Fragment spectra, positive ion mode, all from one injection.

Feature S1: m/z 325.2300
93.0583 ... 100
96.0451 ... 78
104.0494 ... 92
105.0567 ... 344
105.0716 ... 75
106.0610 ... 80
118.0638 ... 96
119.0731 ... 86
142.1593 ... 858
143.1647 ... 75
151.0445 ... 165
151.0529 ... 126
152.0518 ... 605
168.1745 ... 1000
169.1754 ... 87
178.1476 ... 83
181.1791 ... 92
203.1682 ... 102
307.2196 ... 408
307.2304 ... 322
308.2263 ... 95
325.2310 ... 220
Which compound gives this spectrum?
Losses from the precursor: H2O to 307.2196. By mass alone: 168.1745 C11H22N+, 142.1593 C9H20N+, 104.0494 C7H6N+, 96.0451 C5H6NO+. Formula candidates: C18H33N2OS+, score 0.29. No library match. Elutes at 437 s.

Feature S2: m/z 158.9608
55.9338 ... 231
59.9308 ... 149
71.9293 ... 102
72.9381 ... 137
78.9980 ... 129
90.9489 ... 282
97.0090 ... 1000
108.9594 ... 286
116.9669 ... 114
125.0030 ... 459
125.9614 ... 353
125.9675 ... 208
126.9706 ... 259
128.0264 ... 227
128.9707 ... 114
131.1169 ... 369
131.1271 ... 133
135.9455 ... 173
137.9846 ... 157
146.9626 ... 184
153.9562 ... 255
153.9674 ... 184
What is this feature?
Reads as inorganic or metal-containing ion. A better scan would help confirm this. Elutes at 437 s.

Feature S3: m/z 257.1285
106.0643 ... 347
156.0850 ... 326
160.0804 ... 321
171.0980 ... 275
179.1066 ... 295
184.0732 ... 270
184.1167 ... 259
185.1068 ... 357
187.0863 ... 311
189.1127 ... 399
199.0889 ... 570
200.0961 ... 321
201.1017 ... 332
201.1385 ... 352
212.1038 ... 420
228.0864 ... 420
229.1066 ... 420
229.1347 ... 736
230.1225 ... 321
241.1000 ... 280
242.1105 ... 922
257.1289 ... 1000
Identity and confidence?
Tentative composition C15H17N2O2+. Much of the strong signal is not assigned to this ion. Elutes at 438 s.

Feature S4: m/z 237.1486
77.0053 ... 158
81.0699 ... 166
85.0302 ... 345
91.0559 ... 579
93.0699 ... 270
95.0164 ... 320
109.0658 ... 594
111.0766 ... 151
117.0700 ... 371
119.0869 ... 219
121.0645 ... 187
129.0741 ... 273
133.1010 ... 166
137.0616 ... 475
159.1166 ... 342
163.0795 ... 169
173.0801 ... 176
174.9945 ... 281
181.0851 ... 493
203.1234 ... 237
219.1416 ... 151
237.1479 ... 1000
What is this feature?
Composition C14H21O3+; not identified further. Much of the strong signal is not assigned to this ion. Elutes at 439 s.

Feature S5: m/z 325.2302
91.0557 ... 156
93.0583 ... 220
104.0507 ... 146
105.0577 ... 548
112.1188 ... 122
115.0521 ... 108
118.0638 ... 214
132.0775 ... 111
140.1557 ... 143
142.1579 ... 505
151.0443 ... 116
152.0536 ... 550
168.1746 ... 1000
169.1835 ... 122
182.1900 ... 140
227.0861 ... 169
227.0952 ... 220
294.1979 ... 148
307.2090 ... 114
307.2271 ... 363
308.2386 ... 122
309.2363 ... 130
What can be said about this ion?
By mass alone: 168.1746 C11H22N+, 142.1579 C9H20N+. No formula scored well. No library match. Elutes at 439 s.

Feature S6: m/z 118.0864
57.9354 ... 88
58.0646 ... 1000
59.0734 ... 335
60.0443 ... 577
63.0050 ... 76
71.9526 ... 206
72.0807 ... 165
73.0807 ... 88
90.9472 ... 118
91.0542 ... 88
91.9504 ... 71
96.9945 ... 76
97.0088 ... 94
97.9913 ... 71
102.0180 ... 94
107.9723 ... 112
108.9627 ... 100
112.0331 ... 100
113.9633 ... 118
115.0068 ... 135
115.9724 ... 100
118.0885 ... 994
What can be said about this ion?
Losses from the precursor: CH2O2 to 72.0807, C2H4O2 to 58.0646. By mass alone: 72.0807 C4H10N+, 60.0443 C2H6NO+, 58.0646 C3H8N+. Formula candidates: C5H12NO2+, score 0.22. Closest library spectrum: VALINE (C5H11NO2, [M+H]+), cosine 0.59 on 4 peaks; too weak to name it. Elutes at 441 s.

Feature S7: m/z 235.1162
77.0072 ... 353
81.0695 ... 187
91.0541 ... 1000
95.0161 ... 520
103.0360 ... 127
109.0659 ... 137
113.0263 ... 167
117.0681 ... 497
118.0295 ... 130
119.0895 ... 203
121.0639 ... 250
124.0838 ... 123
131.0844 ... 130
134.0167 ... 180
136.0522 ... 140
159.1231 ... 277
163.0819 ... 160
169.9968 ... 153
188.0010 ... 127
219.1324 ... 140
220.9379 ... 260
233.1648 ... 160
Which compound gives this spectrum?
By mass alone: 159.1231 C6H15N4O+, 91.0541 C7H7+, 81.0695 C6H9+. Often a marker: 91.0541 (benzyl or tropylium); isomers are possible. No formula scored well. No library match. Elutes at 443 s.

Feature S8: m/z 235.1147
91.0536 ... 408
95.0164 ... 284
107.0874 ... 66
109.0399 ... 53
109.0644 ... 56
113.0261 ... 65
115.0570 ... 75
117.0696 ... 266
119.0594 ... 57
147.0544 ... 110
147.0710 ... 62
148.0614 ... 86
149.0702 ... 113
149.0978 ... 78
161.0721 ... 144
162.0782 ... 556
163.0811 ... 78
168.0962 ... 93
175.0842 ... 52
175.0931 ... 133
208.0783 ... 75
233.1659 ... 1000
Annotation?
Losses from the precursor: C2H4O2 to 175.0931. By mass alone: 117.0696 C9H9+, 91.0536 C7H7+. Often a marker: 91.0536 (benzyl or tropylium); isomers are possible. No formula scored well. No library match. Elutes at 444 s.

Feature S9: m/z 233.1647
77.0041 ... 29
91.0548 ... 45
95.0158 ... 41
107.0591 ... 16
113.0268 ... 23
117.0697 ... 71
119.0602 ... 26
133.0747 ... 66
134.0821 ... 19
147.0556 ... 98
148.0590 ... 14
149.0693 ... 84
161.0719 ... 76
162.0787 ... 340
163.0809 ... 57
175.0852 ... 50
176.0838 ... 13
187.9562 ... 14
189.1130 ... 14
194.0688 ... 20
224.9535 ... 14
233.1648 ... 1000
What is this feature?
By mass alone: 119.0602 C7H7N2+, 117.0697 C9H9+, 91.0548 C7H7+. Formula candidates: C14H21N2O+, score 0.49. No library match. Elutes at 445 s.

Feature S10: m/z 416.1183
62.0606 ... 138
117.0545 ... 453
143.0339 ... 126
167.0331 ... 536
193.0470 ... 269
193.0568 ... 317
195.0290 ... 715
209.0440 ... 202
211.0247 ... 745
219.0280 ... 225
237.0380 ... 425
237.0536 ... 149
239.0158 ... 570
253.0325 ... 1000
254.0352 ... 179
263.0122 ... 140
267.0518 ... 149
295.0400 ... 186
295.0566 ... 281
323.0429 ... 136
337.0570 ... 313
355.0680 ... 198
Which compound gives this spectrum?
By mass alone: 117.0545 C5H9O3+, 62.0606 C2H8NO+. No formula scored well. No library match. Elutes at 447 s.

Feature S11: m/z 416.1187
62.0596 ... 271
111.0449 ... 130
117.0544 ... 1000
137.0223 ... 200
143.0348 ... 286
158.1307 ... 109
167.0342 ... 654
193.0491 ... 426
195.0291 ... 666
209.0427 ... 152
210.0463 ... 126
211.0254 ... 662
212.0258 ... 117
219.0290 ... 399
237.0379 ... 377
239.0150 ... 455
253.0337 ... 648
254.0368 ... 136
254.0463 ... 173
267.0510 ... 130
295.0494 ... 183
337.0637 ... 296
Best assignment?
By mass alone: 117.0544 C5H9O3+, 111.0449 C6H7O2+, 62.0596 C2H8NO+. No formula scored well. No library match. Elutes at 448 s.

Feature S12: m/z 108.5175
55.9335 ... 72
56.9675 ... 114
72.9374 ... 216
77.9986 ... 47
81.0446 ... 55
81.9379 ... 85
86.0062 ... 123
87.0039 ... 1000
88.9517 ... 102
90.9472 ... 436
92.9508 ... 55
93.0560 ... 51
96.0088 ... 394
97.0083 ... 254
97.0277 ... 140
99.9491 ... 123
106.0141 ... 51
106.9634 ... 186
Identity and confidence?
No formula scored well. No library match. Elutes at 449 s.

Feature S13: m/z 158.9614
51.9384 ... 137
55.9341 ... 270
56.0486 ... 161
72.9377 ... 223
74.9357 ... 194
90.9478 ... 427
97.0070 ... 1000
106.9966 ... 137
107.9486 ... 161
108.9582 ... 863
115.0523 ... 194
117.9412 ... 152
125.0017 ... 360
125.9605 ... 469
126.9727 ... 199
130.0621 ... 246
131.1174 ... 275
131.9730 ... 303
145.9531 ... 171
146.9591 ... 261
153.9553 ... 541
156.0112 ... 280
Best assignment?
Reads as inorganic or metal-containing ion. Elutes at 450 s.

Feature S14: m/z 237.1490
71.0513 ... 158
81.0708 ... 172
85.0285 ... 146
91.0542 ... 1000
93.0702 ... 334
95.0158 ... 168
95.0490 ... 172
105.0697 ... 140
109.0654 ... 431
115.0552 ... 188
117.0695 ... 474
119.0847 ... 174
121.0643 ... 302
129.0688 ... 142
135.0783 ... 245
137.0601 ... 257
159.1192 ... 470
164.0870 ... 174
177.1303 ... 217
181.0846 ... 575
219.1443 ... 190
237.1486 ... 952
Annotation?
Ion C14H21O3+, likely [M+H]+ of C14H20O3; structure open. Elutes at 451 s.
Peaks:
- m/z 81.0708 C6H9+ (loss of C8H12O3)
- m/z 85.0285 C4H5O2+ (loss of C10H16O)
- m/z 91.0542 C7H7+ (loss of C7H14O3)
- m/z 93.0702 C7H9+ (loss of C7H12O3)
- m/z 95.0490 C6H7O+ (loss of C8H14O2)
- m/z 105.0697 C8H9+ (loss of C6H12O3)
- m/z 109.0654 C7H9O+ (loss of C7H12O2)
- m/z 115.0552 C9H7+ (loss of C5H14O3)
- m/z 117.0695 C9H9+ (loss of C5H12O3)
- m/z 119.0847 C9H11+ (loss of C5H10O3)
- m/z 121.0643 C8H9O+ (loss of C6H12O2)
- m/z 129.0688 C10H9+ (loss of C4H12O3)
- m/z 137.0601 C8H9O2+ (loss of C6H12O)
- m/z 181.0846 C10H13O3+ (loss of C4H8)
- m/z 237.1486 precursor

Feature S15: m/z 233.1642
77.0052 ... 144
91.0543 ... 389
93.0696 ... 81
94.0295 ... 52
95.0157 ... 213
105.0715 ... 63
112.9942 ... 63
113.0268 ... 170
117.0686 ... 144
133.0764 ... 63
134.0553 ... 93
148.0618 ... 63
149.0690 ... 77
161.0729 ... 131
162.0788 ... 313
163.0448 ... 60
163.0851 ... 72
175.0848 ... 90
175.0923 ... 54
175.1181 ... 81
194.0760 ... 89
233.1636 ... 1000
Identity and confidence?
Tentative composition C14H21N2O+. Elutes at 451 s.

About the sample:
Sample origin: Dictyotales
Instrument: UHPLC-ESI-MS qTof
Preparation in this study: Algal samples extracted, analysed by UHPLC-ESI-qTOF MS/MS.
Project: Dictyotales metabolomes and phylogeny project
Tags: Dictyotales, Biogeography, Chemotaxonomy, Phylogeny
